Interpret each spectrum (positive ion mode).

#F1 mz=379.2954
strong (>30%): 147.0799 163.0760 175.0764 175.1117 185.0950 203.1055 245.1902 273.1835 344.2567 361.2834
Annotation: Best ion formula, uncertain: C22H39N2O3+. It comes off at 4.8 min.
Peak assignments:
  361.2834 C22H37N2O2+
  344.2567 C22H34NO2+
  245.1902 C17H25O+
  203.1055 C13H15O2+
  185.0950 C13H13O+
  175.1117 C12H15O+
  147.0799 C10H11O+

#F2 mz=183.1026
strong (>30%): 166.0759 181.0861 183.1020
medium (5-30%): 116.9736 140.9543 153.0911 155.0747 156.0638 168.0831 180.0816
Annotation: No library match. No formula scored well. Precursor loses NH3 to 166.0759, CH2O to 153.0911. Fragments with one fitting formula: 153.0911 C9H13O2+. It comes off at 5.3 min.

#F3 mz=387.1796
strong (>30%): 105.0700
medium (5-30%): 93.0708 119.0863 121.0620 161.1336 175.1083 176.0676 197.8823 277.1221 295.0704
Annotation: C22H27O6+; most likely C22H26O6 as [M+H]+. No structure assigned. It comes off at 5.2 min.
Peak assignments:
  277.1221 C19H17O2+
  105.0700 C8H9+
Ranked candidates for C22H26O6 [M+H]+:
  Cc1ccc(C2OC3COC(c4ccc(C)cc4)OC3C(C(O)CO)O2)cc1, p=0.44
  Cc1cccc(C2OC3COC(c4cccc(C)c4)OC3C(C(O)CO)O2)c1, p=0.10
  Cc1ccc(C2OC3COC(c4ccccc4C)OC3C(C(O)CO)O2)cc1, p=0.06
  Cc1ccccc1C1OC2COC(c3ccccc3C)OC2C(C(O)CO)O1, p=0.04
  other, p=0.36

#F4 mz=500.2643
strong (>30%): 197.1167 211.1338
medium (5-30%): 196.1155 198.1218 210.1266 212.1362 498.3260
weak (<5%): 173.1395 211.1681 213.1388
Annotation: Best ion formula, uncertain: C28H38NO7+. A better scan would help confirm this. It comes off at 5.1 min.

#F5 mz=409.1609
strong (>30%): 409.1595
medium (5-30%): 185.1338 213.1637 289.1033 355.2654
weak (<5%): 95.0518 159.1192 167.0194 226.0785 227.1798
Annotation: Best ion formula, uncertain: C22H26NaO6+. A better scan would help confirm this. It comes off at 5.2 min.

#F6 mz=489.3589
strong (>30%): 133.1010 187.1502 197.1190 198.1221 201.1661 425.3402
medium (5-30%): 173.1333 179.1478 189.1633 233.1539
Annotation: Best ion formula, uncertain: C30H49O5+. A better scan would help confirm this. It comes off at 5.2 min.

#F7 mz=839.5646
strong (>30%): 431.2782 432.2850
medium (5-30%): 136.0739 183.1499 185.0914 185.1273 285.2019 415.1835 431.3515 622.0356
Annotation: Best ion formula, uncertain: C48H80NaO10+. It comes off at 5.0 min.
Peak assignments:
  431.3515 C28H47O3+
  431.2782 C26H39O5+
  285.2019 C14H30NaO4+

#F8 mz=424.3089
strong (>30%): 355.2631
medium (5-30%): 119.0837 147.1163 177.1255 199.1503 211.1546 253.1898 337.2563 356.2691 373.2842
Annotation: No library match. No formula scored well. Fragments with one fitting formula: 147.1163 C11H15+. It comes off at 5.2 min.

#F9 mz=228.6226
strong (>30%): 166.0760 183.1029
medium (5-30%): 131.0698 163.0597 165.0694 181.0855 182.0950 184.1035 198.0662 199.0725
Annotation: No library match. No formula scored well. It comes off at 5.3 min.

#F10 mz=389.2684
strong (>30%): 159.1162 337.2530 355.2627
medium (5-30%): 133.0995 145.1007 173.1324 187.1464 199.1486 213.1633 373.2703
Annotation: Ion formula C24H37O4+; adduct and structure open. It comes off at 5.0 min.

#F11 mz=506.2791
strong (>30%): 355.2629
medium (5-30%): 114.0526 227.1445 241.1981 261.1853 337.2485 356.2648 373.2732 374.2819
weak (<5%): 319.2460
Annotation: Ion formula C24H44NO8S+; adduct and structure open. A better scan would help confirm this. It comes off at 4.7 min.

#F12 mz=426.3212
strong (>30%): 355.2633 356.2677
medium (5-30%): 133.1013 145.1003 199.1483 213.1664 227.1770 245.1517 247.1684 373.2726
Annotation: [M+NH4]+ of C24H40O5; a weak lead is cholic acid, CC(CCC(=O)O)C1CCC2C3C(O)CC4CC(O)CCC4(C)C3CC(O)C12C or something close to it. A better scan would help confirm this. It comes off at 5.2 min.
Peak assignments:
  373.2726 C24H37O3+
  355.2633 C24H35O2+
  199.1483 C15H19+
  145.1003 C11H13+
  133.1013 C10H13+
Ranked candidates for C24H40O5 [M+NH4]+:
  Muricholic acid, CC(CCC(=O)O)C1CCC2C3C(O)C(O)C4CC(O)CCC4(C)C3CCC12C, p=0.09
  cholic acid, CC(CCC(=O)O)C1CCC2C3C(O)CC4CC(O)CCC4(C)C3CC(O)C12C, p=0.09
  CC(C(=O)O)C(C)C1CCC2C3C(O)CC4CC(O)CCC4(C)C3CC(O)C12C, p=0.03
  other, p=0.79

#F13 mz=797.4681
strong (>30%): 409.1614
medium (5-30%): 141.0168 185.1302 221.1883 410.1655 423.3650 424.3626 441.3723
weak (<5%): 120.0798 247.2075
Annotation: Ion formula C42H69O14+; adduct and structure open. A better scan would help confirm this. It comes off at 5.5 min.

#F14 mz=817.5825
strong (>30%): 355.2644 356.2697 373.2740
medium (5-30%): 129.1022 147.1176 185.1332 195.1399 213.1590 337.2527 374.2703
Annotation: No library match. No formula scored well. Fragments with one fitting formula: 129.1022 C6H13N2O+. It comes off at 4.8 min.

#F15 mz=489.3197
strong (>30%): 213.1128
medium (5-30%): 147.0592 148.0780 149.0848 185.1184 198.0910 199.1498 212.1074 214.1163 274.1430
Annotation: Best ion formula, uncertain: C29H45O6+. A better scan would help confirm this. It comes off at 5.4 min.

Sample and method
Species: Mus musculus
Mass spectrometer: impact
Study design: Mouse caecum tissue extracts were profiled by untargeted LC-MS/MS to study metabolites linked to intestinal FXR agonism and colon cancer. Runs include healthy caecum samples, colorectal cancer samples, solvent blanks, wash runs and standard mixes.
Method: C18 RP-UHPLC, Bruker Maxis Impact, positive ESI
Material: caecum tissue
Extract: methanol-water (1:1)
Health: healthy
Project: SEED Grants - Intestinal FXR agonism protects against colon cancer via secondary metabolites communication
Tags: SEED Grants, Mouse, GNPS, Metabolomics
